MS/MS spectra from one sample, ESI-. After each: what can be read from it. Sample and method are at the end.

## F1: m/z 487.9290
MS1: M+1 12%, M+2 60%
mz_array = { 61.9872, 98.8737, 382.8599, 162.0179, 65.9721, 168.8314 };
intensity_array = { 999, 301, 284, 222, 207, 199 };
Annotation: Reads as inorganic or metal-containing ion. RT 3.8 min. Energy setting: 30.

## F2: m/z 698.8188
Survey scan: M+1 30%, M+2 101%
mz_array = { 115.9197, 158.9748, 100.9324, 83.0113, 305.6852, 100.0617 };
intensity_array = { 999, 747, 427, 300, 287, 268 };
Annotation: Reads as inorganic or metal-containing ion. RT 3.8 min. Energy setting: 30.

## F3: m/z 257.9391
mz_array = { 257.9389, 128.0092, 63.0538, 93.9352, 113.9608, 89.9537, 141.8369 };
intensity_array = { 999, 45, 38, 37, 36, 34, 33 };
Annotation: Reads as inorganic or metal-containing ion. RT 3.9 min. Energy setting: 30.

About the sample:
MS platform: Thermo Q Exactive HF-X Orbitrap
Method: reversed phase C30, polarity switching
Run type: pooled QC
Sample: chromatography: Reversed phase; Thermo Accucore C30 (150 x 2.1 mm, 2.6 µm); material: Blood (plasma); sec fraction: QC Pool; sample source: Plasma VLDL Fraction
Study: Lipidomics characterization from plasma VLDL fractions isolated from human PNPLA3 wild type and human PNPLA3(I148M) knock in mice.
